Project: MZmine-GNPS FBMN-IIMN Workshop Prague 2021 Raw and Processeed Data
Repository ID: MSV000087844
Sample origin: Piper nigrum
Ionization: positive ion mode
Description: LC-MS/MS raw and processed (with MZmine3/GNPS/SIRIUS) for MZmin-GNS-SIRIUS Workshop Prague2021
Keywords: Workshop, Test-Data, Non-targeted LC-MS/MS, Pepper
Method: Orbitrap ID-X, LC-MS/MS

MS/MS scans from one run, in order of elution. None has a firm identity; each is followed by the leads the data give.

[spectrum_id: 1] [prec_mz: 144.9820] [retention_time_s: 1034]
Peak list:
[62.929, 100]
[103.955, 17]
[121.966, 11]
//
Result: Reads as inorganic or metal-containing ion.

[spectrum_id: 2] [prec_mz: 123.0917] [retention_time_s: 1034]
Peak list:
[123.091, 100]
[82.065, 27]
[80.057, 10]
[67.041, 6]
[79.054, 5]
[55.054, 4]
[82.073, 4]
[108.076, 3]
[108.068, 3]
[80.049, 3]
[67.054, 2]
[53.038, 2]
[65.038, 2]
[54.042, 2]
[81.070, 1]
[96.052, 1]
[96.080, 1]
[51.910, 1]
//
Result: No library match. No formula scored well. By mass alone: 82.065 C5H8N+, 80.049 C5H6N+, 79.054 C6H7+, 67.054 C5H7+, 65.038 C5H5+, 55.054 C4H7+, 53.038 C4H5+.

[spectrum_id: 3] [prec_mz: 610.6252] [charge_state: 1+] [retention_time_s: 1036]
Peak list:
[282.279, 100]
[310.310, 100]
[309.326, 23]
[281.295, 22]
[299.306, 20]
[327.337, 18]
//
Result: Reads as siloxane background ion. A better scan would help confirm this.

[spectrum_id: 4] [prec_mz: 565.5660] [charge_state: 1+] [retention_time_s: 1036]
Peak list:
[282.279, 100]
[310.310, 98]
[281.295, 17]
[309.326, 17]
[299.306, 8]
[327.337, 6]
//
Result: Likely N-[2-(hexadecanoylamino)ethyl]octadecanamide, CCCCCCCCCCCCCCCCCC(=O)NCCNC(=O)CCCCCCCCCCCCCCC or a close isomer (C36H72N2O2, [M+H]+).
Peak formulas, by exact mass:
- 327.337: C20H43N2O+
- 310.310: C20H40NO+
- 309.326: C20H41N2+
- 299.306: C18H39N2O+
- 282.279: C18H36NO+
- 281.295: C18H37N2+
Candidates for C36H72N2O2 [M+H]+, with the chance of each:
- N-[2-(hexadecanoylamino)ethyl]octadecanamide, CCCCCCCCCCCCCCCCCC(=O)NCCNC(=O)CCCCCCCCCCCCCCC: 0.73
- other: 0.27

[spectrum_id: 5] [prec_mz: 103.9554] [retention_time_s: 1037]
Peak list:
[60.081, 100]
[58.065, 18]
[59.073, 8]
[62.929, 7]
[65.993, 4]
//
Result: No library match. No formula scored well.

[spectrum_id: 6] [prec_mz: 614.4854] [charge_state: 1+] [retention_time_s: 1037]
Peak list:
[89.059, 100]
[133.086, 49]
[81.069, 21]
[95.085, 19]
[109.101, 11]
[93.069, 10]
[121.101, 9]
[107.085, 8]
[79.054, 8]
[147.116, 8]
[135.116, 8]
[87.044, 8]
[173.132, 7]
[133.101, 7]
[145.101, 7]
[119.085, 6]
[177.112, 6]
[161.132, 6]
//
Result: Ion formula probably C39H65O5+.

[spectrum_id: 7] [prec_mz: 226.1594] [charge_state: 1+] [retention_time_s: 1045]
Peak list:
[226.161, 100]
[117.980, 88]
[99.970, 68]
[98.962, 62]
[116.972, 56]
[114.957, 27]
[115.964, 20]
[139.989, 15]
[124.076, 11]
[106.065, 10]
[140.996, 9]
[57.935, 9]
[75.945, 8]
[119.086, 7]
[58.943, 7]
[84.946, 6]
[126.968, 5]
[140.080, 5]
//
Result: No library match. No formula scored well. By mass alone: 106.065 C7H8N+.

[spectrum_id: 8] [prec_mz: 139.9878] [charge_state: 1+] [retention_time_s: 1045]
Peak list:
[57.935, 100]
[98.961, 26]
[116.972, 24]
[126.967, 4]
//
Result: Reads as inorganic or metal-containing ion.

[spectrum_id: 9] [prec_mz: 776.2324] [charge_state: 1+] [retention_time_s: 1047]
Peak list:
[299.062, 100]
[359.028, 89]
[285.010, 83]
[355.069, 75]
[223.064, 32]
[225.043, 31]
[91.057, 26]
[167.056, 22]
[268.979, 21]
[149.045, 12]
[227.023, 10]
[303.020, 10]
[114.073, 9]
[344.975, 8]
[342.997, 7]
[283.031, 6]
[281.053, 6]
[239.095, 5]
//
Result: Reads as siloxane background ion.

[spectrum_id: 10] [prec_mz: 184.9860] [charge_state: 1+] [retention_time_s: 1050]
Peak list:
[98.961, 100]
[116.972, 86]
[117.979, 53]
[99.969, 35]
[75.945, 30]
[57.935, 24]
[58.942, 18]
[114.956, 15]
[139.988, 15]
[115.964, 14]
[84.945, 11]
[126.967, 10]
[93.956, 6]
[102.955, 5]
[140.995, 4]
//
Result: Reads as inorganic or metal-containing ion.

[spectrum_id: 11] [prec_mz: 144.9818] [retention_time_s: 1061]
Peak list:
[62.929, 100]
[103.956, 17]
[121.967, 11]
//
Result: Reads as inorganic or metal-containing ion.

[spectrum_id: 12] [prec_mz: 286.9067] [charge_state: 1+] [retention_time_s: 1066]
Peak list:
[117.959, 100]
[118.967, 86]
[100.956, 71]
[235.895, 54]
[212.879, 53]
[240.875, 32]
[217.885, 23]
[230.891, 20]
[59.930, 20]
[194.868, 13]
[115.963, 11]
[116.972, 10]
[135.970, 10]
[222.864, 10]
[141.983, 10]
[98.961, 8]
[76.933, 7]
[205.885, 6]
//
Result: Reads as inorganic or metal-containing ion.

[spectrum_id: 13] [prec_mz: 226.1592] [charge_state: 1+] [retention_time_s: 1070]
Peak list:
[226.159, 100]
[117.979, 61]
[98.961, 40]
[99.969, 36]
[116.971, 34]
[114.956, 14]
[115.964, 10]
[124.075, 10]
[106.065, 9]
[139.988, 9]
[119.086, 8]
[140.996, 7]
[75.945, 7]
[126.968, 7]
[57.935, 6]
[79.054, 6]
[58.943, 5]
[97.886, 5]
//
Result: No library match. No formula scored well. By mass alone: 119.086 C9H11+, 106.065 C7H8N+, 79.054 C6H7+.

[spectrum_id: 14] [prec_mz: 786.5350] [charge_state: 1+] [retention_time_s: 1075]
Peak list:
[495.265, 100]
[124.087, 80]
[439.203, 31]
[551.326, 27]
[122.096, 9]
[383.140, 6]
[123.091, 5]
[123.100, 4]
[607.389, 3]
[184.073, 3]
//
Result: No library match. No formula scored well. By mass alone: 124.087 C6H10N3+, 122.096 C8H12N+.

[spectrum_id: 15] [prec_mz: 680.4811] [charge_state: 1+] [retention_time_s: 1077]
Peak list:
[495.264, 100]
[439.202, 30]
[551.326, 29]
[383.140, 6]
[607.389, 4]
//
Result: Tentatively Tris(2,4-di-tert-butylphenyl)phosphate, CC(C)(C)c1ccc(OP(=O)(Oc2ccc(C(C)(C)C)cc2C(C)(C)C)Oc2ccc(C(C)(C)C)cc2C(C)(C)C)c(C(C)(C)C)c1 or a related isomer (C42H63O4P, [M+NH4]+).
Peak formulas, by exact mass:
- 607.389: C38H56O4P+ loss of C4H11N
- 551.326: C34H48O4P+
- 495.264: C30H40O4P+
- 439.202: C26H32O4P+
- 383.140: C22H24O4P+
Candidates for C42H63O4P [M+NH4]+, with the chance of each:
- Tris(2,4-di-tert-butylphenyl)phosphate, CC(C)(C)c1ccc(OP(=O)(Oc2ccc(C(C)(C)C)cc2C(C)(C)C)Oc2ccc(C(C)(C)C)cc2C(C)(C)C)c(C(C)(C)C)c1: 0.46
- tris(3,5-ditert-butylphenyl) phosphate, CC(C)(C)c1cc(OP(=O)(Oc2cc(C(C)(C)C)cc(C(C)(C)C)c2)Oc2cc(C(C)(C)C)cc(C(C)(C)C)c2)cc(C(C)(C)C)c1: 0.03
- other: 0.51

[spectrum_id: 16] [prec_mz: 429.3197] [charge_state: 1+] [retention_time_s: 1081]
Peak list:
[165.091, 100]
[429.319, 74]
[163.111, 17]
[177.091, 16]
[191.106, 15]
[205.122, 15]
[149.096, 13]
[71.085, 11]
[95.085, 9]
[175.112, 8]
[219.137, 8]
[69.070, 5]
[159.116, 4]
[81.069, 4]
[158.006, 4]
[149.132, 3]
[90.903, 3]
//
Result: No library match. Formula candidates: C24H45O6+ (score 0.24, explains 89%). By mass alone: 165.091 C10H13O2+, 163.111 C11H15O+, 149.096 C10H13O+, 95.085 C7H11+, 71.085 C5H11+.

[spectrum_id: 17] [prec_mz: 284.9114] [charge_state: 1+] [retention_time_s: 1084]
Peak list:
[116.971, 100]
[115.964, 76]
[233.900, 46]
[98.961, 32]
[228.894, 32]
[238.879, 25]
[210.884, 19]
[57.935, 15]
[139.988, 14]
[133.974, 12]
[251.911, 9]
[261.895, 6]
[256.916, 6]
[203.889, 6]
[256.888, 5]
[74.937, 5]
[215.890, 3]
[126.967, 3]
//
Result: Reads as inorganic or metal-containing ion.

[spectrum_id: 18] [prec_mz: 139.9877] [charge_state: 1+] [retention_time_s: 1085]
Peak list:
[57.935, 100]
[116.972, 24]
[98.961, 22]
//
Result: Reads as inorganic or metal-containing ion.

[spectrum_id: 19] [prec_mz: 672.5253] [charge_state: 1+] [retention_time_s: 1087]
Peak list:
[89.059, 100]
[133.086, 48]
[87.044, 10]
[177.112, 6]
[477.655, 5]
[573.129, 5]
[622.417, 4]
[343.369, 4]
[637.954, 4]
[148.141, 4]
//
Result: Likely formula C34H70O11 ([M+NH4]+, ion C34H74NO11+).
Peak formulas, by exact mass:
- 177.112: C8H17O4+
- 133.086: C6H13O3+
- 89.059: C4H9O2+
- 87.044: C4H7O2+
Candidates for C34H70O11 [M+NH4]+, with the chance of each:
- CCCCCCCCCCCCCCOCCOCCOCCOCCOCCOCCOCCOCCOCCOCCO: 0.28
- CCCCCCCCCCCCC(C)OCCOCCOCCOCCOCCOCCOCCOCCOCCOCCO (in silico): 0.05
- other: 0.67

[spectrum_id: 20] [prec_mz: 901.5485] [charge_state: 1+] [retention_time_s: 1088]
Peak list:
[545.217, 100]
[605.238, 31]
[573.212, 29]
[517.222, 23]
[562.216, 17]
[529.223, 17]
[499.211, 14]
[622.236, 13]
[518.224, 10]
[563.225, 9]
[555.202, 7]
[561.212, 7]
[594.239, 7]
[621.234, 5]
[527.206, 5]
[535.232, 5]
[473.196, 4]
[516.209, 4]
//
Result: Likely formula C55H72N4O7 ([M+H]+, ion C55H73N4O7+).
Peak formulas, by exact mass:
- 621.234: C35H33N4O7+
- 605.238: C35H33N4O6+
- 573.212: C34H29N4O5+
- 563.225: C33H31N4O5+
- 561.212: C33H29N4O5+
- 545.217: C33H29N4O4+
- 535.232: C32H31N4O4+
- 529.223: C33H29N4O3+
- 473.196: C30H25N4O2+
Candidates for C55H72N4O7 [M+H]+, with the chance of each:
- C=Cc1c(C)c2cc3nc(c4c5[nH]c(cc6nc(cc1[nH]2)C(C=O)=C6CC)c(C)c5C(=O)C4(O)C(=O)OC)C(CCC(=O)OCC=C(C)CCCC(C)CCCC(C)CCCC(C)C)C3C: 0.30
- other: 0.70

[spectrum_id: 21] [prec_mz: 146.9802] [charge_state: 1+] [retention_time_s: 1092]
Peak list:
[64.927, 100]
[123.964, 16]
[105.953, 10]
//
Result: Reads as inorganic or metal-containing ion.

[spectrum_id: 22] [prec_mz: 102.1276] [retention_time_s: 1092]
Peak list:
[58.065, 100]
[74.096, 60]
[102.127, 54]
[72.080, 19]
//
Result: Likely Triethylamine, CCN(CC)CC (C6H15N, [M+H]+).
Peak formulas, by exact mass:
- 102.127: C6H16N+ (precursor)
- 74.096: C4H12N+ loss of C2H4
- 72.080: C4H10N+ loss of C2H6
- 58.065: C3H8N+ loss of C3H8
Candidates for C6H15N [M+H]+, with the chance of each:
- Triethylamine, CCN(CC)CC: 0.77
- other: 0.23

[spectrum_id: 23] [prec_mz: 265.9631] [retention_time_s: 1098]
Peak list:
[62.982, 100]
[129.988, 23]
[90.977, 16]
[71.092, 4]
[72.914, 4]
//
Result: Reads as inorganic or metal-containing ion.

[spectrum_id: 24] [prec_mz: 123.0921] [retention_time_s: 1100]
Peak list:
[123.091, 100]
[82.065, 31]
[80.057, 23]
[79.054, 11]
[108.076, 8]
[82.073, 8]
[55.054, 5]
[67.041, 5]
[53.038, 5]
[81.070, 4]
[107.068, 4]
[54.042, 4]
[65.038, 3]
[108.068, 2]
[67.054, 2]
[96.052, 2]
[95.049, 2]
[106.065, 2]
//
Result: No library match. No formula scored well. By mass alone: 82.065 C5H8N+, 81.070 C6H9+, 79.054 C6H7+, 67.054 C5H7+, 65.038 C5H5+, 55.054 C4H7+, 53.038 C4H5+.

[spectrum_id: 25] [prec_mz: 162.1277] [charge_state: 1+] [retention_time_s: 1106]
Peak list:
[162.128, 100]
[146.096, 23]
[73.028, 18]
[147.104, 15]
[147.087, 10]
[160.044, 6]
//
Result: Likely formula C11H15N ([M+H]+, ion C11H16N+).
Peak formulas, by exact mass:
- 162.128: C11H16N+ (precursor)
- 147.104: C10H13N+•
- 146.096: C10H12N+ loss of CH4
Candidates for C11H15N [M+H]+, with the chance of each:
- 2,5-dimethyl-5,6,7,8-tetrahydroquinoline, Cc1ccc2c(n1)CCCC2C: 0.08
- N,N-dimethyl-4-[(E)-prop-1-enyl]aniline, CC=Cc1ccc(N(C)C)cc1: 0.05
- 5,7,7-trimethyl-5,6-dihydrocyclopenta[b]pyridine, CC1CC(C)(C)c2ncccc21: 0.05
- other: 0.82
